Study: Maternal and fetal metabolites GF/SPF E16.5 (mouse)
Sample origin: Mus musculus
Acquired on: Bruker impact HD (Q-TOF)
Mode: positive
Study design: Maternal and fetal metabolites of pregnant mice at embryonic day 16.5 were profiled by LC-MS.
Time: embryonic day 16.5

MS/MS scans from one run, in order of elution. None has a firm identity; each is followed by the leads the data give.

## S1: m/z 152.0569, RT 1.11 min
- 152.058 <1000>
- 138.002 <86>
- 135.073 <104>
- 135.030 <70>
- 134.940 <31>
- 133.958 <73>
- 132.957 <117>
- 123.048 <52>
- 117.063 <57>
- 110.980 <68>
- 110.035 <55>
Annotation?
Tentative composition C5H6N5O+.

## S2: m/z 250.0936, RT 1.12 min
- 250.095 <812> precursor
- 248.076 <35>
- 234.182 <24>
- 223.039 <29>
- 220.927 <25>
- 209.034 <26>
- 208.934 <25>
- 207.018 <177>
- 190.072 <22>
- 189.046 <28>
- 189.008 <113>
- 179.015 <40>
- 176.037 <25>
- 160.073 <27>
- 150.970 <25>
- 143.991 <37>
- 137.045 <38>
- 136.061 <1000> C5H6N5+
- 136.007 <30>
- 116.987 <28>
- 112.958 <34>
- 98.973 <93>
Which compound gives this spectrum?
Tentative composition C10H12N5O3+.
Possible structures for C10H11N5O3 [M+H]+ (probability): 3-(6-aminopurin-9-yl)-2-oxabicyclo[3.1.0]hexane-5,6-diol, Nc1ncnc2c1ncn2C1CC2(O)C(O)C2O1 0.10 | other 0.90

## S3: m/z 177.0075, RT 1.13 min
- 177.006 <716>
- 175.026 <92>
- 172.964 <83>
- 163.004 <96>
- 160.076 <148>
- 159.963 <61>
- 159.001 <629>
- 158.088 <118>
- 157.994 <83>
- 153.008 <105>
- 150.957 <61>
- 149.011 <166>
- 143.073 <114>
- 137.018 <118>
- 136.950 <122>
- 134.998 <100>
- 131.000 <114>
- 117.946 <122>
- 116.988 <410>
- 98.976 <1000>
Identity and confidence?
Reads as inorganic or metal-containing ion.

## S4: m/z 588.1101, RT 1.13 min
- 588.112 <621> precursor
- 586.146 <41>
- 542.071 <191>
- 524.060 <165>
- 455.007 <43>
- 429.040 <69>
- 428.035 <212>
- 416.026 <54> C10H16N3O11P2+
- 354.771 <51>
- 348.077 <288>
- 301.133 <39>
- 277.999 <50>
- 276.015 <39>
- 246.990 <39>
- 232.083 <96> C10H10N5O2+
- 217.021 <37>
- 214.079 <59>
- 152.057 <45> C5H6N5O+
- 137.067 <87>
- 137.044 <77> C4H9O5+
- 136.063 <1000>
- 97.027 <66>
What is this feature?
Likely CCOC1OC(COP(=O)(O)OP(=O)(O)OCC2OC(n3cnc4c(N)ncnc43)C(O)C2O)C(O)C1O or a close isomer (C17H27N5O14P2, [M+H]+).
Possible structures for C17H27N5O14P2 [M+H]+ (probability): CCOC1OC(COP(=O)(O)OP(=O)(O)OCC2OC(n3cnc4c(N)ncnc43)C(O)C2O)C(O)C1O 0.71 | other 0.29

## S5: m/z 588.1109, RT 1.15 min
- 588.108 <554> precursor
- 542.073 <85>
- 526.044 <34>
- 525.081 <45> C16H23N4O12P2+
- 524.063 <176>
- 467.060 <44>
- 429.037 <55>
- 428.034 <290>
- 422.114 <43>
- 420.087 <43>
- 382.952 <33>
- 349.075 <47> C7H18N4O10P+
- 348.068 <184>
- 330.056 <81>
- 288.953 <34>
- 276.019 <41>
- 137.069 <36>
- 137.048 <62>
- 136.061 <1000>
- 120.032 <38>
- 119.037 <34>
- 97.031 <38>
What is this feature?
Likely CCOC1OC(COP(=O)(O)OP(=O)(O)OCC2OC(n3cnc4c(N)ncnc43)C(O)C2O)C(O)C1O or a close isomer (C17H27N5O14P2, [M+H]+).
Possible structures for C17H27N5O14P2 [M+H]+ (probability): CCOC1OC(COP(=O)(O)OP(=O)(O)OCC2OC(n3cnc4c(N)ncnc43)C(O)C2O)C(O)C1O 0.70 | other 0.30

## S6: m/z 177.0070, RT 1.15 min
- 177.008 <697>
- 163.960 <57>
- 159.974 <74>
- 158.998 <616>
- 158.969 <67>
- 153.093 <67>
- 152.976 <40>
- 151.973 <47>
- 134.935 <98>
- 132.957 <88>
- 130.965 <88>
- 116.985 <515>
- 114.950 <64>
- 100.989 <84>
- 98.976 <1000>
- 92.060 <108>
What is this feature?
Reads as inorganic or metal-containing ion.

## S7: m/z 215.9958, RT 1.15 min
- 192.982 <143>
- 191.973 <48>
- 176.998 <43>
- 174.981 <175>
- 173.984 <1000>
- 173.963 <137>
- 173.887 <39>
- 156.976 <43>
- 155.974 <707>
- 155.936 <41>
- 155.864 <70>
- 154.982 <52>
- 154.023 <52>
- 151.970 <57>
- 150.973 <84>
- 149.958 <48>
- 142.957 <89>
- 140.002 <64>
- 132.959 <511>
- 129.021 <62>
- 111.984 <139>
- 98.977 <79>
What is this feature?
Reads as inorganic or metal-containing ion.

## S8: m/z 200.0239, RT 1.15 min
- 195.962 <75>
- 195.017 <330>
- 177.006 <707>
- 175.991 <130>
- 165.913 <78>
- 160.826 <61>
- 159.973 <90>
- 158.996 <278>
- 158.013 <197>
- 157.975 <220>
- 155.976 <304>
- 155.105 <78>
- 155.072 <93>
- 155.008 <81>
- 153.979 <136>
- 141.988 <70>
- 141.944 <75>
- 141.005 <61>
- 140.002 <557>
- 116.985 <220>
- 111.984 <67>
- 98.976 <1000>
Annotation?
Reads as calcium adduct ion (CaC6H10NO4+).

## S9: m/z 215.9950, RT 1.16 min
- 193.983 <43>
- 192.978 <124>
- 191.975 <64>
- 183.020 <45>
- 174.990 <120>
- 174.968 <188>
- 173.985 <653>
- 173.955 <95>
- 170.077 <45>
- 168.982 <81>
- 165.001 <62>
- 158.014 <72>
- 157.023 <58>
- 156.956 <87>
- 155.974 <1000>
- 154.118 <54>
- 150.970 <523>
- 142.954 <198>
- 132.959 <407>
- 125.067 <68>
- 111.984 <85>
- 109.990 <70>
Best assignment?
Reads as inorganic or metal-containing ion.

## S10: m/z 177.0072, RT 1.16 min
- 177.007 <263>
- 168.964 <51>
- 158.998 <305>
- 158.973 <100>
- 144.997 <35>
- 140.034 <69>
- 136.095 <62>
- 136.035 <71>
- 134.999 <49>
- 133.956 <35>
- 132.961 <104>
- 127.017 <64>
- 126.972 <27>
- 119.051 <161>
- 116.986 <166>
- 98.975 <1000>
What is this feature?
Reads as inorganic or metal-containing ion.

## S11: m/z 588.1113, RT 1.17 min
- 588.112 <610> precursor
- 542.066 <99> C15H22N5O13P2+
- 524.047 <79> C16H20N3O13P2+
- 503.003 <25>
- 474.532 <33>
- 461.965 <32>
- 428.037 <179>
- 400.888 <23>
- 348.069 <118>
- 340.029 <21>
- 330.067 <30>
- 320.957 <21>
- 297.052 <21>
- 291.071 <35>
- 281.955 <22>
- 250.095 <60> C8H17N3O4P+
- 232.081 <117>
- 224.035 <26>
- 190.046 <21>
- 137.065 <109>
- 136.062 <1000> C5H6N5+
- 97.027 <45>
What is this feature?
Likely CCOC1OC(COP(=O)(O)OP(=O)(O)OCC2OC(n3cnc4c(N)ncnc43)C(O)C2O)C(O)C1O or a close isomer (C17H27N5O14P2, [M+H]+).
Possible structures for C17H27N5O14P2 [M+H]+ (probability): CCOC1OC(COP(=O)(O)OP(=O)(O)OCC2OC(n3cnc4c(N)ncnc43)C(O)C2O)C(O)C1O 0.70 | other 0.30

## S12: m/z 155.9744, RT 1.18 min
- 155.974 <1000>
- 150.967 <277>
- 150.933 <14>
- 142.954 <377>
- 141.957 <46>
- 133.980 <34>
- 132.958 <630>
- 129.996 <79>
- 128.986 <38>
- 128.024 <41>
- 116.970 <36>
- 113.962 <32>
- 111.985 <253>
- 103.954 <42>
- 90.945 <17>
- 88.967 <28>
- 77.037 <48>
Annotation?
Reads as inorganic or metal-containing ion.

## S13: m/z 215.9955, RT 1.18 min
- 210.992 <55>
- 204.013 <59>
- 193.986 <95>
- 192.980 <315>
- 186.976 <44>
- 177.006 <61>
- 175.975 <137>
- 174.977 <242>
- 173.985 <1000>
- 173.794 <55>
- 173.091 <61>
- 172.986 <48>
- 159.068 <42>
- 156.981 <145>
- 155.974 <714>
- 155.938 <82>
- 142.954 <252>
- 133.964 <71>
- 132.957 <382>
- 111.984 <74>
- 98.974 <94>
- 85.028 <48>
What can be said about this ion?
Reads as inorganic or metal-containing ion.

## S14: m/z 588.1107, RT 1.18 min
- 588.111 <756> precursor
- 543.074 <22>
- 542.073 <147>
- 525.054 <39>
- 524.064 <151>
- 524.000 <26>
- 494.960 <30>
- 429.039 <49>
- 428.037 <409>
- 371.014 <26>
- 356.032 <22>
- 349.071 <77>
- 348.966 <25>
- 348.071 <242>
- 324.007 <26>
- 250.093 <37>
- 232.081 <102>
- 137.064 <68>
- 137.052 <65>
- 136.062 <1000> C5H6N5+
- 136.039 <31>
- 97.031 <46>
Best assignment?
Tentatively CCOC1OC(COP(=O)(O)OP(=O)(O)OCC2OC(n3cnc4c(N)ncnc43)C(O)C2O)C(O)C1O or a related isomer (C17H27N5O14P2, [M+H]+).
Possible structures for C17H27N5O14P2 [M+H]+ (probability): CCOC1OC(COP(=O)(O)OP(=O)(O)OCC2OC(n3cnc4c(N)ncnc43)C(O)C2O)C(O)C1O 0.66 | other 0.34

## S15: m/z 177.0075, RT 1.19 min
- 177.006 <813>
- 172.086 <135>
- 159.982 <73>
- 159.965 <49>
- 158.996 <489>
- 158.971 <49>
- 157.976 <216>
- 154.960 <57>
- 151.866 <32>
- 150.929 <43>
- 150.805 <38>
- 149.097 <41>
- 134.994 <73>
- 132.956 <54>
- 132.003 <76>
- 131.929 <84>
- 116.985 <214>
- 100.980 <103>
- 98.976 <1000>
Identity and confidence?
Reads as inorganic or metal-containing ion.

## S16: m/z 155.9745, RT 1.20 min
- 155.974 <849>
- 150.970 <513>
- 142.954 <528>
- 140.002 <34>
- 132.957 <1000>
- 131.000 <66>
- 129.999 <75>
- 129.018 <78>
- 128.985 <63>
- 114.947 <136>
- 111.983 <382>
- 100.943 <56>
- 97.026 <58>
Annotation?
Reads as inorganic or metal-containing ion.

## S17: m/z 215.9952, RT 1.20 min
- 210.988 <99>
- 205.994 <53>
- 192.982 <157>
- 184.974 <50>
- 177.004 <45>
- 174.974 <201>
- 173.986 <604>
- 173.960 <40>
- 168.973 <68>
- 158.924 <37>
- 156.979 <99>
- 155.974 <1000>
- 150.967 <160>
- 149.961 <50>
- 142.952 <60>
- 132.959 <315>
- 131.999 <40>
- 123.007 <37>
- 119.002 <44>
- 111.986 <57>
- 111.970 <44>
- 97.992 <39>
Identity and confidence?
Reads as inorganic or metal-containing ion.

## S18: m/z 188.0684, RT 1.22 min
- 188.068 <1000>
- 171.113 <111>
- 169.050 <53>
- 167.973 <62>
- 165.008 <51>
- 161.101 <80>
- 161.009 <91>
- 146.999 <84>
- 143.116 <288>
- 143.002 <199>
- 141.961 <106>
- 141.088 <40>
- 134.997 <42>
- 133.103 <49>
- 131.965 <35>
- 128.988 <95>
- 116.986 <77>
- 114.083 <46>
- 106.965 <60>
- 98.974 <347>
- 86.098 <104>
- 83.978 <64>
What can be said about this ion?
Ion formula C9H11NNaO2+; adduct and structure open. Another ion of the same compound would help confirm this. Some main peaks are unassigned, so the spectrum may be mixed.

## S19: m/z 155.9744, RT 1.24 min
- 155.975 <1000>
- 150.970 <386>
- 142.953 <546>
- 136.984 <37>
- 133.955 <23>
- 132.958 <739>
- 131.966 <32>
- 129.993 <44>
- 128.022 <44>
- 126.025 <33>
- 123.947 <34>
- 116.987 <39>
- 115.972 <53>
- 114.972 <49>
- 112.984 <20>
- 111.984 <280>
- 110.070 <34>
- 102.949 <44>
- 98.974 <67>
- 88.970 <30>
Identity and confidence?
Reads as inorganic or metal-containing ion.

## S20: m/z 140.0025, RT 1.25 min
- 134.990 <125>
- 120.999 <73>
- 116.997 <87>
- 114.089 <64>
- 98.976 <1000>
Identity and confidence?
Reads as inorganic or metal-containing ion.

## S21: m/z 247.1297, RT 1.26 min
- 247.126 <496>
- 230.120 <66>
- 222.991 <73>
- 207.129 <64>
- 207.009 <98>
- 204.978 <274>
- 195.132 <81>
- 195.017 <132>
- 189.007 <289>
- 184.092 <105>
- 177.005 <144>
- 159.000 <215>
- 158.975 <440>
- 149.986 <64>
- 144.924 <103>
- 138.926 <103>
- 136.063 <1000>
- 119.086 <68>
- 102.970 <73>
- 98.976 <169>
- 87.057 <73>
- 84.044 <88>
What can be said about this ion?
By mass alone: 119.086 C9H11+, 84.044 C4H6NO+. No formula scored well. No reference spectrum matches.

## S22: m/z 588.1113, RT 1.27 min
- 588.109 <767> precursor
- 543.062 <24>
- 542.065 <75>
- 525.067 <30>
- 524.059 <105> C15H20N5O12P2+
- 429.040 <35>
- 428.037 <289>
- 348.070 <124>
- 330.056 <39>
- 232.085 <77> C8H15N3O3P+
- 137.065 <58>
- 136.062 <1000> C5H6N5+
- 119.034 <36>
- 97.028 <66> C5H5O2+
Which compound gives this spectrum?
Tentatively CCOC1OC(COP(=O)(O)OP(=O)(O)OCC2OC(n3cnc4c(N)ncnc43)C(O)C2O)C(O)C1O or a related isomer (C17H27N5O14P2, [M+H]+).
Possible structures for C17H27N5O14P2 [M+H]+ (probability): CCOC1OC(COP(=O)(O)OP(=O)(O)OCC2OC(n3cnc4c(N)ncnc43)C(O)C2O)C(O)C1O 0.69 | other 0.31
